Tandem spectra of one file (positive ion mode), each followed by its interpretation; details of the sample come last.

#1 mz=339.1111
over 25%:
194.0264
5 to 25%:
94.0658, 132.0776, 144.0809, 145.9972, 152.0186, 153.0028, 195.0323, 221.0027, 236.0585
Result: Small ions: 144.0809 C10H10N+, 94.0658 C6H8N+. RT 103 s.

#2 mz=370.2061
over 25%:
110.0706 [C5H8N3+], 129.0982, 147.1091, 223.1534, 251.1443
5 to 25%:
86.0965 [C5H12N+], 138.0625, 229.1183 [C10H17N2O4+], 260.1930, 304.1720
Result: Ion C16H28N5O5+, likely [M+H]+ of C16H27N5O5; structure open. A better scan would help confirm this. RT 163 s.

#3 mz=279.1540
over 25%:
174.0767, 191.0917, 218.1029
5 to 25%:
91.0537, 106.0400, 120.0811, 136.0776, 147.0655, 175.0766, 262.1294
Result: Mass differences fit NH3 to 262.1294. Formula candidates: C11H23N2O6+ (score 0.63, explains 82%). The first would be C11H22N2O6 as [M+H]+. Assuming C11H23N2O6+: assigned ions: 262.1294 C11H20NO6+, 218.1029 C9H16NO5+, 191.0917 C8H15O5+, 174.0767 C7H12NO4+, 147.0655 C6H11O4+, 120.0811 C8H10N+, 91.0537 C7H7+. RT 157 s.

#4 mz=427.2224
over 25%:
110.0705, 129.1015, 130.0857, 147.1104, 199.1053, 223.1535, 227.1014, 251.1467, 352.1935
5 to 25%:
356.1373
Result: Mass differences fit C2H5NO2 to 352.1935. RT 160 s.

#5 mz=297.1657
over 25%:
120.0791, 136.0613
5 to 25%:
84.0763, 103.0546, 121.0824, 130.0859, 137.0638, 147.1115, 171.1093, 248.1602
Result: Small ions: 147.1115 C6H15N2O2+, 103.0546 C8H7+. RT 166 s.

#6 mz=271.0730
over 25%:
140.0165 [C6H6NOS+]
5 to 25%:
96.0449 [C5H6NO+], 141.0193, 149.0026, 166.0316 [C8H8NOS+]
up to 5%:
112.0228, 142.0085
Result: Likely 3-(Cystein-S-yl)paracetamol, CC(=O)Nc1ccc(O)c(SCC(N)C(=O)O)c1 (C11H14N2O4S, [M+H]+). Class: Carboxylic acids and derivatives. RT 83 s.
Structure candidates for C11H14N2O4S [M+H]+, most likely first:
- 3-(Cystein-S-yl)paracetamol, CC(=O)Nc1ccc(O)c(SCC(N)C(=O)O)c1 (73%)
- other (27%)

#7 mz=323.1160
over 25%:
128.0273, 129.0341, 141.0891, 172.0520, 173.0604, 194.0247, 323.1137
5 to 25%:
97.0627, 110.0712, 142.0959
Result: Formula candidates: C14H19N4O3S+ (score 0.24, explains 93%). RT 164 s.

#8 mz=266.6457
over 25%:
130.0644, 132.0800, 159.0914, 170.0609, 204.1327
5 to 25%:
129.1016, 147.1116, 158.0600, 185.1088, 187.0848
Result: Unknown. RT 166 s.

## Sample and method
Listed for the study as a whole: Homo sapiens, Bacteria
Instrument: Orbitrap Fusion
Preparation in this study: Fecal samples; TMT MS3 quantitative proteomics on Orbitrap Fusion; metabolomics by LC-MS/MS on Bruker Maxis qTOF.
Title: UC Severity Multiomics MSV000082094
